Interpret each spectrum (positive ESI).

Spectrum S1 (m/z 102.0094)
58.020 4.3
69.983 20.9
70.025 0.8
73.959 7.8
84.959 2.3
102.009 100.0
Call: Losses from the precursor: CH4O to 69.983, CO2 to 58.020. Formula: undetermined. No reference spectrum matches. Retention time: 796 s.

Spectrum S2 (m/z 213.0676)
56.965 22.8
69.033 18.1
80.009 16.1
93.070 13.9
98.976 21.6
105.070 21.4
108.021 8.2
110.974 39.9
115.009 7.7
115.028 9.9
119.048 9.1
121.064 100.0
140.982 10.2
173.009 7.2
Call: Formula: undetermined. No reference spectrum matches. Retention time: 799 s.

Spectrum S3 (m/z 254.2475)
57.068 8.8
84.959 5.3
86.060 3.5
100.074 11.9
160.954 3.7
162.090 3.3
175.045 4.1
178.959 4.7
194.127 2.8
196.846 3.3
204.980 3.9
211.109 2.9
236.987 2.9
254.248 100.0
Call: Ion formula probably C16H32NO+. A better scan would help confirm this. Retention time: 830 s.

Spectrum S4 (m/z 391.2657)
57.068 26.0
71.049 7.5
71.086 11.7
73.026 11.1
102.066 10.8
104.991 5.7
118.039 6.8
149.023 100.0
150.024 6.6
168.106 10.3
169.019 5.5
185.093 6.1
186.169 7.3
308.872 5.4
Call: Formula: undetermined. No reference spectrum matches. Retention time: 848 s.

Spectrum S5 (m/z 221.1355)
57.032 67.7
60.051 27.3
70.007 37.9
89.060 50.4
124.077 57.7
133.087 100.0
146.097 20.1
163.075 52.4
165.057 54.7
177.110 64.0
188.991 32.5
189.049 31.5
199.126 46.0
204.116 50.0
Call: Formula: undetermined. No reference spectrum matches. Retention time: 857 s.

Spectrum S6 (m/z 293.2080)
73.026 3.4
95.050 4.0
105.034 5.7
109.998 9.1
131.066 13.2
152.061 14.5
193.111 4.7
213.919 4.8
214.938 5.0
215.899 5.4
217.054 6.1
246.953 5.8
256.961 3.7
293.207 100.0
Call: Ion formula probably C16H30NaO3+. Another ion of the same compound would help confirm this. Retention time: 859 s.

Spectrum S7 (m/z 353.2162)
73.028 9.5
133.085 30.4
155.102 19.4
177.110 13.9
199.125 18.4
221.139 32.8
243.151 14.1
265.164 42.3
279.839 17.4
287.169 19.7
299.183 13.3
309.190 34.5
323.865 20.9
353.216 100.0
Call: Ion formula probably C16H33O8+. Retention time: 880 s.

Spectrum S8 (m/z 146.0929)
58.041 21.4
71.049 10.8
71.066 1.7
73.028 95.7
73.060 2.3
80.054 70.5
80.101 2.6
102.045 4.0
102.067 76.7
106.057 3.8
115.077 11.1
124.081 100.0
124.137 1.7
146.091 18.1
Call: Formula: undetermined. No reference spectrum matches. Retention time: 880 s.

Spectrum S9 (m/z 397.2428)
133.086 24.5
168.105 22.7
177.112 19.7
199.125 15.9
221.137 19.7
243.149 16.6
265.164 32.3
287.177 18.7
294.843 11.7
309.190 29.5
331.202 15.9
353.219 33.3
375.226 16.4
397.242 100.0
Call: Ion formula probably C18H37O9+. Retention time: 882 s.

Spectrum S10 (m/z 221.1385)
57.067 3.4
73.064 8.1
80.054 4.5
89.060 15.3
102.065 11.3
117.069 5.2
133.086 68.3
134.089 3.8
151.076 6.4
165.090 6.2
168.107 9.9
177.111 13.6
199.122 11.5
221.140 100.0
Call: Formula candidates: C10H21O5+ (42% of fragment height). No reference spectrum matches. Retention time: 887 s.

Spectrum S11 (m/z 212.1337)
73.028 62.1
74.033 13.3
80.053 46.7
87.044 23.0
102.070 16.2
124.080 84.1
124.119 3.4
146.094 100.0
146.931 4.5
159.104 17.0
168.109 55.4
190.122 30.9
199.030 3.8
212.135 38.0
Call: Formula: undetermined. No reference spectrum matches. Retention time: 887 s.

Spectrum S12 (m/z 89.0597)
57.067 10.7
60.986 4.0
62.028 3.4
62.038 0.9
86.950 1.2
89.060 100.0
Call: Ion formula probably C4H9O2+. Retention time: 900 s.

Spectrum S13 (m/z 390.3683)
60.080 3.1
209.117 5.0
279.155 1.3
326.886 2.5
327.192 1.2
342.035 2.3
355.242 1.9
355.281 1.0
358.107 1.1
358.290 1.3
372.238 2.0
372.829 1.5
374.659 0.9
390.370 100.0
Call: Formula: undetermined. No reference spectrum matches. Retention time: 933 s.

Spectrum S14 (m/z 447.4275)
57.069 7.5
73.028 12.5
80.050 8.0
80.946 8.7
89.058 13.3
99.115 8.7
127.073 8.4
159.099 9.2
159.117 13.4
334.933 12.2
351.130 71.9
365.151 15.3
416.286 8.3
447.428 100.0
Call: Formula: undetermined. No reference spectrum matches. Retention time: 935 s.

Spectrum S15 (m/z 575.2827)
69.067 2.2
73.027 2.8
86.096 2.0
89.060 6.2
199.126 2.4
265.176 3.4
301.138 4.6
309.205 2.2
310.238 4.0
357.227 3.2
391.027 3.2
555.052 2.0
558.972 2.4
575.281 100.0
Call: Formula: undetermined. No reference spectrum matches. Retention time: 938 s.

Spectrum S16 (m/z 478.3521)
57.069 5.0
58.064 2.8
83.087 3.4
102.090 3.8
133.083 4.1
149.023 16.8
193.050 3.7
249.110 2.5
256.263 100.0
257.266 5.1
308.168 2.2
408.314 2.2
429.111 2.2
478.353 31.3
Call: Formula candidates: C28H48NO5+ (62% of fragment height). Top candidate: [M+H]+ of C28H47NO5. If C28H48NO5+: fragment formulas: 256.263 C16H34NO+, 149.023 C8H5O3+, 57.069 C4H9+. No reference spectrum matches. Retention time: 939 s.

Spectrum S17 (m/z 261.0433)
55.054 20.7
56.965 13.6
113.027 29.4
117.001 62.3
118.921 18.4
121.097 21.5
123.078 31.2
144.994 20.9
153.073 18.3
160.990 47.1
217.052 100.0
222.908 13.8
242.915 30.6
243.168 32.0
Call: Reads as calcium adduct ion (CaC12H13O4+). A better scan would help confirm this. Estimated probability 0.77. Retention time: 949 s.

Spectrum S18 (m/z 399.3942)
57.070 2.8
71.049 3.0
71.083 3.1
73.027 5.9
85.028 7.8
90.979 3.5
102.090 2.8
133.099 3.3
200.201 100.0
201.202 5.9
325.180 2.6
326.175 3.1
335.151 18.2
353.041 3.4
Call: Ion formula probably C24H51N2O2+. Estimated probability 0.52. Retention time: 955 s.
Fragment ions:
- 73.027 C3H5O2+
- 85.028 C4H5O2+
- 200.201 C12H26NO+

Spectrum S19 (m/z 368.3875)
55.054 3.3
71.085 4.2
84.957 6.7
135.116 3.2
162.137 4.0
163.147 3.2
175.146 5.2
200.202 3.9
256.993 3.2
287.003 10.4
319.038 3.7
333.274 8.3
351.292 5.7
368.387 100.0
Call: Formula: undetermined. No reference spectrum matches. Retention time: 967 s.

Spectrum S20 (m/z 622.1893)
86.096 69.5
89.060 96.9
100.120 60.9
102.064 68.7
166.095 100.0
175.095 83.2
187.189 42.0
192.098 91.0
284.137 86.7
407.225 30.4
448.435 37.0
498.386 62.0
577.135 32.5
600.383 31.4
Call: Formula: undetermined. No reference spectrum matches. Retention time: 969 s.

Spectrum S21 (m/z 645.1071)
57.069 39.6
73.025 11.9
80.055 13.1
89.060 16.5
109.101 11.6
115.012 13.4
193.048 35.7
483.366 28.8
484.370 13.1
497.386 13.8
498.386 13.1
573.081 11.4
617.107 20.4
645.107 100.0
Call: Formula: undetermined. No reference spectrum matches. Retention time: 970 s.

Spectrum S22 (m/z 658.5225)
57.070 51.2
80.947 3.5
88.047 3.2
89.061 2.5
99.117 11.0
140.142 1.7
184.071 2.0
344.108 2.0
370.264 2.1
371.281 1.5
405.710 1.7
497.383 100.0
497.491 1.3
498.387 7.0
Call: Tentatively CCCCC(CC)C(=O)OCC(COC(=O)C(CC)CCCC)(COC(=O)C(CC)CCCC)COC(=O)C(CC)CCCC or a related isomer (C37H68O8, [M+NH4]+). Estimated probability 0.51. Retention time: 971 s.
Fragment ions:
- 57.070 C4H9+
- 99.117 C7H15+
- 497.383 C29H53O6+
Chance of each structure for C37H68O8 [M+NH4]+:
- CCCCC(CC)C(=O)OCC(COC(=O)C(CC)CCCC)(COC(=O)C(CC)CCCC)COC(=O)C(CC)CCCC 25%
- CCCC(CCC)C(=O)OCC(COC(=O)C(CCC)CCC)(COC(=O)C(CCC)CCC)COC(=O)C(CCC)CCC 13%
- CC(C)C(C(=O)OCC(COC(=O)C(C(C)C)C(C)C)(COC(=O)C(C(C)C)C(C)C)COC(=O)C(C(C)C)C(C)C)C(C)C 5%
- [3-octanoyloxy-2,2-bis(octanoyloxymethyl)propyl] octanoate, CCCCCCCC(=O)OCC(COC(=O)CCCCCCC)(COC(=O)CCCCCCC)COC(=O)CCCCCCC 4%
- something else 53%

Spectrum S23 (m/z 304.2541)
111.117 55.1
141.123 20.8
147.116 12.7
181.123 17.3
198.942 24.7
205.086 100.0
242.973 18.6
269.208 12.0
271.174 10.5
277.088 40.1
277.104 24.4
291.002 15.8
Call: Formula: undetermined. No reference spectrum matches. Retention time: 972 s.

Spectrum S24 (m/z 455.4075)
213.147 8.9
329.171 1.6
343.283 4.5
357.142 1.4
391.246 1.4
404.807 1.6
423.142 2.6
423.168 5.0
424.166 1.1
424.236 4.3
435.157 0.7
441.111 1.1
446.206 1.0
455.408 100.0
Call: Ion formula probably C28H55O4+. Retention time: 976 s.

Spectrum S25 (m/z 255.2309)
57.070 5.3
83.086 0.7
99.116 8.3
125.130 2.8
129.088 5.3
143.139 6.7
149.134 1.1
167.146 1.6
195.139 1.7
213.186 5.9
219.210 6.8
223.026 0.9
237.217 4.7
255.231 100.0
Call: C16H31O2+; most likely C16H30O2 as [M+H]+. No structure assigned. Retention time: 978 s.

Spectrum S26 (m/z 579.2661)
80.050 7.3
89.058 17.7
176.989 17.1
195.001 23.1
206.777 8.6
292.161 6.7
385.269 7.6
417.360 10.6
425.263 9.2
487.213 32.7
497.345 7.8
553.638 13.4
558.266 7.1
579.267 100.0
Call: Formula: undetermined. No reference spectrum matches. Retention time: 980 s.

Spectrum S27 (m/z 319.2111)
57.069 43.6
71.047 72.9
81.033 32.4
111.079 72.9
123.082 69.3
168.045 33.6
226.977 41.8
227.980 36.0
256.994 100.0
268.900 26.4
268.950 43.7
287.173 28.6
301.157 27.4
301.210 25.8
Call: Formula: undetermined. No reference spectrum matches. Retention time: 980 s.

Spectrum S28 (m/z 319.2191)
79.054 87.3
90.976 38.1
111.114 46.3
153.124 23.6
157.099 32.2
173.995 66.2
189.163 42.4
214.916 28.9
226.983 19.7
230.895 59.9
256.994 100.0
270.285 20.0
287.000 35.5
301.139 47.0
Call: Formula: undetermined. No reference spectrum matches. Retention time: 982 s.

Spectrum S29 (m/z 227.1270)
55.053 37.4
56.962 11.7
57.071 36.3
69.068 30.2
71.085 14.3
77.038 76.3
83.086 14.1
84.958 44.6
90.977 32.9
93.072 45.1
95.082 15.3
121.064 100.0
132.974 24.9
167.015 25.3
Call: Ion formula probably C12H19O4+. Retention time: 988 s.

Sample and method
Sample origin: Mus musculus
Instrument: 6545 Q-TOF LC/MS
Study design: Bronchoalveolar lavage fluid from mice with or without induced acute respiratory distress syndrome was analysed by untargeted metabolomics. ARDS mice were treated with engineered extracellular vesicles carrying IL-10 or IL-4, and compared with sham-treated and LPS-only mice and with healthy controls.
Latitude and longitude as deposited: 40.00 N, 83.02 W
Extract: chloroform-methanol-water (1:3:1)
Treatment: IL-4 engineered extracellular vesicles
Health: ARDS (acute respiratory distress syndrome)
Material: bronchoalveolar lavage fluid
Title: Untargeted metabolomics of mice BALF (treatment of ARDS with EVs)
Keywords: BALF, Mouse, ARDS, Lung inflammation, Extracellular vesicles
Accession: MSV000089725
